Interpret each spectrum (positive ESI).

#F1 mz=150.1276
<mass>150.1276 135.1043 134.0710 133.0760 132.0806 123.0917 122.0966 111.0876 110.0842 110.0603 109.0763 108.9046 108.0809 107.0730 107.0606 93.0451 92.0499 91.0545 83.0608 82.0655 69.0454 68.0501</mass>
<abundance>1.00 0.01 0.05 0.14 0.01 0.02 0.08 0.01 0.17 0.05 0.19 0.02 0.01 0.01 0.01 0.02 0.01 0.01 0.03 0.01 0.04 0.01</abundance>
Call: The ion is C10H16N+. Retention 11.8 min.

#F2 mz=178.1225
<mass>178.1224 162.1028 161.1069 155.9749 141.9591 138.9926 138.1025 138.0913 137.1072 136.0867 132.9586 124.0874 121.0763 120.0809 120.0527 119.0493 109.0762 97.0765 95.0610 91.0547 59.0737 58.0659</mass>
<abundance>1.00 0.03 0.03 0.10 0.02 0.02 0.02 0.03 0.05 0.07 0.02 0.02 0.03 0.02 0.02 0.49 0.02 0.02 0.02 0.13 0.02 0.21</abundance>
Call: C11H16NO+; most likely C11H16NO as [M]+. No structure assigned. Estimated probability 0.85. Retention 11.8 min.
Ranked candidates for C11H16NO [M]+: trimethyl(phenacyl)azanium, C[N+](C)(C)CC(=O)c1ccccc1: 0.15 | (2-formylphenyl)methyl-trimethylazanium, C[N+](C)(C)Cc1ccccc1C=O: 0.13 | (4-formylphenyl)methyl-trimethylazanium, C[N+](C)(C)Cc1ccc(C=O)cc1: 0.04 | something else: 0.68
Peak assignments: 178.1224 C11H16NO+ (precursor) | 138.0913 C8H12NO+ | 119.0493 C8H7O+ | 91.0547 C7H7+ | 58.0659 C3H8N+

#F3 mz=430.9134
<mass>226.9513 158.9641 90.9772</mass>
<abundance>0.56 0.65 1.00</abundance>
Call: Probably not a sample metabolite as such: salt cluster ion, C6H6O12Na7+. Estimated probability 0.84. Retention 11.8 min.

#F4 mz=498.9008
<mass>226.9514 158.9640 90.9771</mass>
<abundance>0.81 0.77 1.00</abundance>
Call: Probably not a sample metabolite as such: salt cluster ion, C7H3O10F6Na6+. Estimated probability 0.96. Retention 11.8 min.

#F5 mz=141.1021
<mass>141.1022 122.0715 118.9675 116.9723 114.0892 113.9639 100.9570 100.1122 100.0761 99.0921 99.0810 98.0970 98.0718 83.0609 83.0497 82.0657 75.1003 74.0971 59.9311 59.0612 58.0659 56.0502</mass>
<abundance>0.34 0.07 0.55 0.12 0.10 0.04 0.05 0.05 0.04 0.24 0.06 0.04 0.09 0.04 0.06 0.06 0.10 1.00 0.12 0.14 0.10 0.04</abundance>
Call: C7H13N2O+; most likely C7H12N2O as [M+H]+. No structure assigned. Estimated probability 0.87. Retention 11.8 min.
Peak assignments: 141.1022 C7H13N2O+ (precursor) | 100.0761 C5H10NO+ | 99.0921 C5H11N2+ | 99.0810 C6H11O+ | 98.0970 C6H12N+ | 83.0497 C5H7O+ | 82.0657 C5H8N+ | 74.0971 C4H12N+ | 59.0612 C2H7N2+ | 58.0659 C3H8N+ | 56.0502 C3H6N+

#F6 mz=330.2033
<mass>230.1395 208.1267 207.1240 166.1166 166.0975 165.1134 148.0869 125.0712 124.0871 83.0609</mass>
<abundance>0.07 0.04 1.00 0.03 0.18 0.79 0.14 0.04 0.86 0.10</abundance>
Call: Ion formula probably C16H24N7O+. Another ion of the same compound would help confirm this. Estimated probability 0.57. Retention 11.8 min.
Peak assignments: 230.1395 C12H16N5+ | 207.1240 C10H15N4O+ | 166.0975 C8H12N3O+ | 165.1134 C8H13N4+ | 148.0869 C8H10N3+ | 125.0712 C6H9N2O+ | 124.0871 C6H10N3+ | 83.0609 C4H7N2+

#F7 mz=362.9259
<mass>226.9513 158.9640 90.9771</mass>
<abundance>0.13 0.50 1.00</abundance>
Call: Probably not a sample metabolite as such: salt cluster ion, C5H5O10Na6+. Estimated probability 0.94. Retention 11.8 min.

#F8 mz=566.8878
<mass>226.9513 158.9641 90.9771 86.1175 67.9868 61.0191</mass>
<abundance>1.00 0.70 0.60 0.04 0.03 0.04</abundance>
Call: Reads as inorganic or metal-containing ion. Estimated probability 0.80. Retention 11.8 min.

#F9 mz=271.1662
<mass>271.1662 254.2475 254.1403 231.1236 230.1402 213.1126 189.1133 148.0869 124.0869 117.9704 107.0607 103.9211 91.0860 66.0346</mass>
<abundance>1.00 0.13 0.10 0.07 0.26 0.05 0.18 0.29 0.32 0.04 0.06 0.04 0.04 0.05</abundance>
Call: Ion formula probably C14H19N6+. Estimated probability 0.58. Retention 11.8 min.
Peak assignments: 271.1662 C14H19N6+ (precursor) | 254.1403 C14H16N5+ | 230.1402 C12H16N5+ | 189.1133 C10H13N4+ | 148.0869 C8H10N3+ | 124.0869 C6H10N3+ | 107.0607 C6H7N2+ | 66.0346 C4H4N+

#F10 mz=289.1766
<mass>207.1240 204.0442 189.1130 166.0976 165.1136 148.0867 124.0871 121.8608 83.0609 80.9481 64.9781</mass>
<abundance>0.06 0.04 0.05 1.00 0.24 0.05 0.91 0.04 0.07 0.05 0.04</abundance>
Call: C14H21N6O+; most likely C14H20N6O as [M+H]+. No structure assigned. A better scan would help confirm this. Estimated probability 0.87. Retention 11.8 min.
Peak assignments: 207.1240 C10H15N4O+ | 189.1130 C10H13N4+ | 166.0976 C8H12N3O+ | 165.1136 C8H13N4+ | 148.0867 C8H10N3+ | 124.0871 C6H10N3+ | 83.0609 C4H7N2+

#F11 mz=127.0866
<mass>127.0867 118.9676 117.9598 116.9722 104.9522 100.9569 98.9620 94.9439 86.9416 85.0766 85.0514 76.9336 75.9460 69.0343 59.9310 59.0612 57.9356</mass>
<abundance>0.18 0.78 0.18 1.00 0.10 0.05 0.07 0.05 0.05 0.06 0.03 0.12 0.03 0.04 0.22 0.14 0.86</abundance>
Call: C6H11N2O+; most likely C6H10N2O as [M+H]+. No structure assigned. Much of the strong signal is not assigned to this ion. Retention 11.9 min.

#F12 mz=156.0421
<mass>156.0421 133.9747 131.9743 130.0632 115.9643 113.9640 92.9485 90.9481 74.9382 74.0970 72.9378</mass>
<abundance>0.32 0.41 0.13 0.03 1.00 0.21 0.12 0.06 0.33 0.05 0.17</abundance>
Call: Reads as inorganic or metal-containing ion. Estimated probability 0.80. Retention 11.9 min.

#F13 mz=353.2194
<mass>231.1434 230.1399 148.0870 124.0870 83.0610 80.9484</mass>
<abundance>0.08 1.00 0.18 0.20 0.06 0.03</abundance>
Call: Ion formula probably C18H25N8+. Another ion of the same compound would help confirm this. Estimated probability 0.73. Retention 11.9 min.
Peak assignments: 230.1399 C12H16N5+ | 148.0870 C8H10N3+ | 124.0870 C6H10N3+ | 83.0610 C4H7N2+

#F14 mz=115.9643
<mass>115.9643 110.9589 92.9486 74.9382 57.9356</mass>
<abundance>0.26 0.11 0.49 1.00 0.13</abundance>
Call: Reads as inorganic or metal-containing ion. Estimated probability 0.80. Retention 11.9 min.

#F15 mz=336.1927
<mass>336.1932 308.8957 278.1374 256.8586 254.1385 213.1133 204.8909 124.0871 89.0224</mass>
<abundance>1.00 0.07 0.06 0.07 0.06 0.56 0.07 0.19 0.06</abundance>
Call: C18H22N7+; most likely C18H21N7 as [M+H]+. No structure assigned. A better scan would help confirm this. Estimated probability 0.72. Retention 11.9 min.
Peak assignments: 336.1932 C18H22N7+ (precursor) | 213.1133 C12H13N4+ | 124.0871 C6H10N3+

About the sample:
Organism: Rattus norvegicus
Instrument: Q Exactive
Preparation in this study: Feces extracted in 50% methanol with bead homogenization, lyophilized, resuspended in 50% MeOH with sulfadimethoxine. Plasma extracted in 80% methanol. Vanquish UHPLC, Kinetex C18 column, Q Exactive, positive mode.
Sample metadata: treatment: prebiotic diet (GOS and polydextrose); sleep: sleep deprivation; strain: Sprague Dawley; material: feces; time: time point 3; method: C18 reverse phase, positive mode, Q Exactive; latitude and longitude as deposited: 42.06 N, 87.67 W; extract: methanol-water methanol-water (1:1)
Title: ONR Primary - Stool and Plasma
Accession: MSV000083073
